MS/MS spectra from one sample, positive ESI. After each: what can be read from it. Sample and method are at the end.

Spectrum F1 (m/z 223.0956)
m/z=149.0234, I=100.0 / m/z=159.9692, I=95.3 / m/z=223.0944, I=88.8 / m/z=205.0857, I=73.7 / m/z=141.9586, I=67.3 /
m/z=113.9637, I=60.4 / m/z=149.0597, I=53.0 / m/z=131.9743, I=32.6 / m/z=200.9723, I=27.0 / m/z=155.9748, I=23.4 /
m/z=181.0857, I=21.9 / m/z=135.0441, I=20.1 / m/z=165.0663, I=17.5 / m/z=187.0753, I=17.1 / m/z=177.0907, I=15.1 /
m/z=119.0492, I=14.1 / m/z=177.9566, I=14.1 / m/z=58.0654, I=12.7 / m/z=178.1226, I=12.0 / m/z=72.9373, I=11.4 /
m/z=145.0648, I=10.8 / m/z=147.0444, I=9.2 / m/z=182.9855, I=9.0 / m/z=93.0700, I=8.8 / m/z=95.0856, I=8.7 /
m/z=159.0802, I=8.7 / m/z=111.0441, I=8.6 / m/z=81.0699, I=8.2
Losses from the precursor: H2O to 205.0857, 2 H2O to 187.0753, C2H2O to 181.0857, CH2O2 to 177.0907. By mass alone: 111.0441 C6H7O2+, 95.0856 C7H11+, 93.0700 C7H9+, 81.0699 C6H9+, 58.0654 C3H8N+. Retention time: 1.3 min.

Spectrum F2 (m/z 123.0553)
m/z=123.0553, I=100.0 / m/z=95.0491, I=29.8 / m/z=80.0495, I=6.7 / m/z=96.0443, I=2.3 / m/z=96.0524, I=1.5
Ion formula C6H7N2O+; adduct and structure open. Retention time: 1.3 min.

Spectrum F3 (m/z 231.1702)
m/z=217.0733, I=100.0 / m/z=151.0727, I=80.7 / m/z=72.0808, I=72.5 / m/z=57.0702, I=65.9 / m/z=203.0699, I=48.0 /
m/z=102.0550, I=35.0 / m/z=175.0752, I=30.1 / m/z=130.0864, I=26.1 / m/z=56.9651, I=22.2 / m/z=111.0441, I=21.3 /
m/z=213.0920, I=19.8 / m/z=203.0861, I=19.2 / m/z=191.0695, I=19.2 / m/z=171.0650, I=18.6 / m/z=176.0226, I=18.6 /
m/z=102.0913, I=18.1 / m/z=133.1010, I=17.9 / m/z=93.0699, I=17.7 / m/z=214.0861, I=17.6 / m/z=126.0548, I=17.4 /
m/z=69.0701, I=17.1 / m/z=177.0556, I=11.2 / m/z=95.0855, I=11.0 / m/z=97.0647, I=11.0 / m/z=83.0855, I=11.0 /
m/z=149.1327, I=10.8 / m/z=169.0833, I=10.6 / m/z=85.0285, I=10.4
Ion formula C11H23N2O3+; adduct and structure open. This scan alone may not settle the call. Retention time: 1.3 min.

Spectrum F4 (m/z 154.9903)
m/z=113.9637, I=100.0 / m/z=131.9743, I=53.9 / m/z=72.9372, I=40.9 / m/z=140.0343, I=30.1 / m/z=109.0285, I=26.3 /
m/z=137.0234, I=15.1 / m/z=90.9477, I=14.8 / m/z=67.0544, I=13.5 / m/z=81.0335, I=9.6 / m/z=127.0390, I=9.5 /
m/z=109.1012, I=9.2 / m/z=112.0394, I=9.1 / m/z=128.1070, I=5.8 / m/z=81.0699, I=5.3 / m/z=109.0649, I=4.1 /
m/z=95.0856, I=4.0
Probably not a sample metabolite as such: iron adduct ion, FeC4H7N2O+. Retention time: 1.2 min.

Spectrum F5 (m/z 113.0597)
m/z=113.0597, I=100.0 <C6H9O2+ (precursor)> / m/z=69.0336, I=59.5 <C4H5O+ (loss of C2H4O)> / m/z=72.9372, I=21.4 / m/z=90.9477, I=12.4 / m/z=67.0544, I=11.2 <C5H7+ (loss of CH2O2)> /
m/z=70.0288, I=10.3 / m/z=95.0492, I=9.7 <C6H7O+ (loss of H2O)> / m/z=96.0808, I=7.5 / m/z=68.0496, I=7.1 / m/z=71.0492, I=7.0 <C4H7O+ (loss of C2H2O)> /
m/z=96.0080, I=5.8 / m/z=69.0700, I=5.5 <C5H9+ (loss of CO2)> / m/z=79.0543, I=5.4 / m/z=108.9584, I=4.3 / m/z=95.0855, I=3.1 /
m/z=85.0649, I=3.1 <C5H9O+ (loss of CO)> / m/z=57.0338, I=2.4 <C3H5O+ (loss of C3H4O)>
Tentatively (Hydroxyethyl)methacrylate, C=C(C)C(=O)OCCO (C6H10O3, [M+H-H2O]+). Retention time: 1.3 min.
Chance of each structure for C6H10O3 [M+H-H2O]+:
- 0.63 (Hydroxyethyl)methacrylate, C=C(C)C(=O)OCCO
- 0.37 none of these

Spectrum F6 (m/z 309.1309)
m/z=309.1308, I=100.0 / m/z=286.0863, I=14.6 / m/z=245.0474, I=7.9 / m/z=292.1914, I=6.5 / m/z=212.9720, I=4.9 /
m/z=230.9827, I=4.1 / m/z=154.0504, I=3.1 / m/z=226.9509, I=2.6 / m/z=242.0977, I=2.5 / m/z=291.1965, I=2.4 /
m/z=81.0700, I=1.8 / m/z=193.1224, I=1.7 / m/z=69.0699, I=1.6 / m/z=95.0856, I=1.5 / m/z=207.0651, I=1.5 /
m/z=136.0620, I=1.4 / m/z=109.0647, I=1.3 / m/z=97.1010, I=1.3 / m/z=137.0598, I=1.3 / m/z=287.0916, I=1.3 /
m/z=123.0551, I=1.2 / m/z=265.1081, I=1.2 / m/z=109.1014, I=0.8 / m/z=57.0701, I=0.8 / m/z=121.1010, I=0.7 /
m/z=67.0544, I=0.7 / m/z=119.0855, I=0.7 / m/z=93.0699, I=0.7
Best ion formula, uncertain: C14H22NaO6+. This scan alone may not settle the call. Retention time: 1.3 min.

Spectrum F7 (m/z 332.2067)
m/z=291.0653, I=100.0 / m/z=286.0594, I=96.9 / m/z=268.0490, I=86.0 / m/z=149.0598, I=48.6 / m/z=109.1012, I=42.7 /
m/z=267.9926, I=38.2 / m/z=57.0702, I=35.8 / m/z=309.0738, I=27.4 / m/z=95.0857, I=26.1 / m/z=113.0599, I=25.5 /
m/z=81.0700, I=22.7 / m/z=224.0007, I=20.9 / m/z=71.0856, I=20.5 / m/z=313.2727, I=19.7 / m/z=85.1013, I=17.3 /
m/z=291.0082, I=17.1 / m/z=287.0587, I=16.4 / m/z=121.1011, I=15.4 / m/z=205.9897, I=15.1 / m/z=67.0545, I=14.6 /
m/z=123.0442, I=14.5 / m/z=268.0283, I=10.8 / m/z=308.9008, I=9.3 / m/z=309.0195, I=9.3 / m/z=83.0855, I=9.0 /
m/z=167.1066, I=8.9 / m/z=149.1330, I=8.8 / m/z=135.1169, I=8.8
Best ion formula, uncertain: C16H30NO6+. This scan alone may not settle the call. Much of the strong signal is not assigned to this ion. Retention time: 1.3 min.

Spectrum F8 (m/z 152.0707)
m/z=110.0601, I=100.0 <C6H8NO+ (loss of C2H2O)> / m/z=152.0704, I=27.8 <C8H10NO2+ (precursor)> / m/z=135.0916, I=19.1 / m/z=135.0805, I=7.1 / m/z=83.0492, I=6.7 <C5H7O+ (loss of C3H3NO)> /
m/z=111.9684, I=6.5 / m/z=107.0856, I=6.5 / m/z=109.0762, I=6.4 / m/z=111.0804, I=5.8 / m/z=93.0699, I=5.7 <C7H9+ (loss of CHNO2)> /
m/z=79.0543, I=5.3 <C6H7+ (loss of C2H3NO2)> / m/z=111.0441, I=5.2 <C6H7O2+ (loss of C2H3N)> / m/z=134.0601, I=4.9 <C8H8NO+ (loss of H2O)> / m/z=125.0597, I=4.6 <C7H9O2+ (loss of HCN)> / m/z=129.9790, I=4.3 /
m/z=111.0634, I=4.3 / m/z=107.0492, I=4.1 <C7H7O+ (loss of CH3NO)>
Likely formula C8H9NO2 ([M+H]+, ion C8H10NO2+). Retention time: 1.2 min.
Chance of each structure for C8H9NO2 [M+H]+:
- 0.36 Acetaminophen, CC(=O)Nc1ccc(O)cc1
- 0.06 3-Acetamidophenol, CC(=O)Nc1cccc(O)c1
- 0.58 none of these

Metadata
Acquired on: Q Exactive
Material: fungal culture extract
Run type: medium control
Extract: ethyl acetate
Method: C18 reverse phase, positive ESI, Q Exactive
Time: 3 weeks
Dataset: Chemical and Genetic Fungal Diversity
